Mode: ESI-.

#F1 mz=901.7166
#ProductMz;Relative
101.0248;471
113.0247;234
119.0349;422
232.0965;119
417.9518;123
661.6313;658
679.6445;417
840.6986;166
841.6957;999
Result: Precursor loses C2H4O2 to 841.6957. Best ion formula, uncertain: C51H98NO11-. What was isolated is the M+1 isotope of that ion. Retention time: 18.3 min. Energy setting: 30.

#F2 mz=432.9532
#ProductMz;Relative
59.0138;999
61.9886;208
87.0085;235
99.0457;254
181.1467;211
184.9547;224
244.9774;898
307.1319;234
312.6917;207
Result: Unknown. The spectrum may be mixed. Retention time: 19.0 min. Energy setting: 30.

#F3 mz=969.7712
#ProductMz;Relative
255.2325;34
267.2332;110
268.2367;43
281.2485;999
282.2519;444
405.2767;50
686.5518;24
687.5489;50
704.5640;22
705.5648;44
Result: C56H107NO9P-; most likely C56H108NO9P as [M-H]-. No structure assigned. What was isolated is the M+1 isotope of that ion. The spectrum may be mixed. Retention time: 19.7 min. Energy setting: 30.

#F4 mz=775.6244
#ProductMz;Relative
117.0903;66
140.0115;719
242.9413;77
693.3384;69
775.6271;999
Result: Probably PE-Cer 41:1;O3, C43H87N2O7P, as [M-H]-. What was isolated is the M+2 isotope of that ion. Retention time: 17.1 min. Energy setting: 30.

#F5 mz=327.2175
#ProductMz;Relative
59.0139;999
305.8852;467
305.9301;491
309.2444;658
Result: Best ion formula, uncertain: C18H31O5-. The spectrum may be mixed. Retention time: 17.6 min. Energy setting: 30.

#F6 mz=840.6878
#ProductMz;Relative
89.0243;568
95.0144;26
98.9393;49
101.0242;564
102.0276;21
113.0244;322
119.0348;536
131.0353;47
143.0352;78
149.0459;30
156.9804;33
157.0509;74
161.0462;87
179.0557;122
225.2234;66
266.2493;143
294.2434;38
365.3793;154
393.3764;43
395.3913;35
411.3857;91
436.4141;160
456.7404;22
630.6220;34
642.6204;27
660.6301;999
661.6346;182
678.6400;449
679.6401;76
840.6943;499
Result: Unassigned. Retention time: 18.4 min. Energy setting: 30.

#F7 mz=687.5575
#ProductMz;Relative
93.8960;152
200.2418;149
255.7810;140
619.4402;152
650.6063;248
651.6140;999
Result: Reads as inorganic or metal-containing ion. The spectrum may be mixed. Retention time: 18.1 min. Energy setting: 30.

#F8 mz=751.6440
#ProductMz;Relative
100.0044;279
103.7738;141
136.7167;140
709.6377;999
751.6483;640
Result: Composition C46H87O7-; not identified further. This scan alone may not settle the call. The spectrum may be mixed. Retention time: 18.3 min. Energy setting: 30.

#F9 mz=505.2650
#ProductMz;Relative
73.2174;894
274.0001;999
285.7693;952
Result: Best ion formula, uncertain: C24H41O11-. This ion alone may not settle the call. Much of the strong signal is not assigned to this ion. Retention time: 20.1 min. Energy setting: 30.

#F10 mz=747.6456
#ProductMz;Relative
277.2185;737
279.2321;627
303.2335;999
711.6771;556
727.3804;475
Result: Probably Cer 44:0;O4, C44H89NO5, as [M+Cl]-. What was isolated is the M+1 isotope of that ion. Retention time: 19.2 min. Energy setting: 30.

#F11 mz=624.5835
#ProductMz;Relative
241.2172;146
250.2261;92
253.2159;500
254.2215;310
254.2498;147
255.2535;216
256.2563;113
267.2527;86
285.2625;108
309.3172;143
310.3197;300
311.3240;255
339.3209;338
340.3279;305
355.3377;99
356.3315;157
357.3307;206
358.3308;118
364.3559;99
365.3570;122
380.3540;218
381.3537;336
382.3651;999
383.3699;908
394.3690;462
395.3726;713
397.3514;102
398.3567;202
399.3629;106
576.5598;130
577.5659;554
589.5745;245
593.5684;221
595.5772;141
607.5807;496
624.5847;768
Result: Best ion formula, uncertain: C39H76NO4-. What was isolated is the M+2 isotope of that ion. Retention time: 17.2 min. Energy setting: 30.

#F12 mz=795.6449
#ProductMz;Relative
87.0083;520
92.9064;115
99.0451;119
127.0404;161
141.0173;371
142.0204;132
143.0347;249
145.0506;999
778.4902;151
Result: Not annotated. Retention time: 18.3 min. Energy setting: 30.

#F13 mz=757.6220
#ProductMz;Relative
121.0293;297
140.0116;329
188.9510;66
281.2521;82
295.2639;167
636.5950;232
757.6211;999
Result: No annotation. Retention time: 17.6 min. Energy setting: 30.

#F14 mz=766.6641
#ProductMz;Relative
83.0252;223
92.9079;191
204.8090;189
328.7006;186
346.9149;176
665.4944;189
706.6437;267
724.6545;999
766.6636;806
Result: Precursor loses C2H2O to 724.6545, C2H4O2 to 706.6437. Retention time: 18.4 min. Energy setting: 30.

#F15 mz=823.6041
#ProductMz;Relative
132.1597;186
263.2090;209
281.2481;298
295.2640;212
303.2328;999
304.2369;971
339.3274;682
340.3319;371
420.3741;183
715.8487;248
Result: Probably PE 42:4, C47H86NO8P, as [M-H]-. What was isolated is the M+1 isotope of that ion. Retention time: 17.3 min. Energy setting: 30.

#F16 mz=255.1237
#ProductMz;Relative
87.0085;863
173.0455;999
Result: Best ion formula, uncertain: C13H19O5-. The spectrum may be mixed. Retention time: 18.5 min. Energy setting: 30.

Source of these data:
Sample origin: Caenorhabditis elegans
Acquired on: Thermo Orbitrap ID-X Tribrid
Run details: method: negative mode lipidomics, C18; time: day 1 adult; genotype: osm-8(dr170) ptr-23(dr180) double mutant; medium: NGM plates with OP50, 51 mM NaCl; material: whole worms (day 1 adults); chromatography: Reversed phase; Thermo Accucore Vanquish C18+ UHPLC (100 x 2.1mm, 1.5um)
Title: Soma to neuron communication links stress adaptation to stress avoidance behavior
